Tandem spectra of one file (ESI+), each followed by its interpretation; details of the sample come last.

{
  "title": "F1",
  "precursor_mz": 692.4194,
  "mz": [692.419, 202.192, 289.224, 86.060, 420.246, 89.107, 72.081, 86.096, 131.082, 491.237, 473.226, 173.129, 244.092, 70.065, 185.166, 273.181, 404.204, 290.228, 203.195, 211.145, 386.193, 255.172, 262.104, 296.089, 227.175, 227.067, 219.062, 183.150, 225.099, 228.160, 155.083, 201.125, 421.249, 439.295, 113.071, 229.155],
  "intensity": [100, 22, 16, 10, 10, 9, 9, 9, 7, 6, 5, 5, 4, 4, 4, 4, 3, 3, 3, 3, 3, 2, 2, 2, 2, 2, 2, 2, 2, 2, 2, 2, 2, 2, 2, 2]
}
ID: By mass alone: 131.082 C5H11N2O2+, 89.107 C4H13N2+, 86.096 C5H12N+, 86.060 C4H8NO+, 72.081 C4H10N+. Commonly read as 86.096 (leucine or isoleucine immonium), though other structures fit. It comes off at 4.2 min.

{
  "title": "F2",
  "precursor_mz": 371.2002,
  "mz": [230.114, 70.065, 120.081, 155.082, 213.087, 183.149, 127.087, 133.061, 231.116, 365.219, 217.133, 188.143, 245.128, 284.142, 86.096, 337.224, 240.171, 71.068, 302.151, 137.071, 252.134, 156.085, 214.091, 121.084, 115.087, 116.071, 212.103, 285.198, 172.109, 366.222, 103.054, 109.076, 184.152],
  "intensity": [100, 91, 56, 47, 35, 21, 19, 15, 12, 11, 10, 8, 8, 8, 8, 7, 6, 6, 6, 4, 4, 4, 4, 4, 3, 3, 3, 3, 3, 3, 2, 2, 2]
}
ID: By mass alone: 155.082 C7H11N2O2+, 127.087 C6H11N2O+, 86.096 C5H12N+, 70.065 C4H8N+. Commonly read as 70.065 (proline immonium), though other structures fit. It comes off at 4.3 min.

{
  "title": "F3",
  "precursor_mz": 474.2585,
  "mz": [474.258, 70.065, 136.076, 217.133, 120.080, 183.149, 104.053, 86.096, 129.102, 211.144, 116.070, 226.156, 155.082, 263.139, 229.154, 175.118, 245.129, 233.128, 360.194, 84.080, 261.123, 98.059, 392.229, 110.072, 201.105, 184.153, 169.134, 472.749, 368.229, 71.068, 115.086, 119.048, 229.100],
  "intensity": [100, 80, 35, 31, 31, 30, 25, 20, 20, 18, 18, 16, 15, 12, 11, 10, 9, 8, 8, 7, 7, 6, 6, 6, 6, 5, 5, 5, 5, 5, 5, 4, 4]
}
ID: Ion formula probably C25H36N3O6+. This ion alone may not settle the call. It comes off at 4.3 min.

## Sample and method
Organism: Burkholderia
Mass spectrometer: impact
Extract: solid-phase extraction
Medium: LB
Time: 24 h
Strain: Burkholderia multivorans CF-2
Dataset: Burkholderia trimethoprim LB
Tags: Burkholderia, Trimethoprim
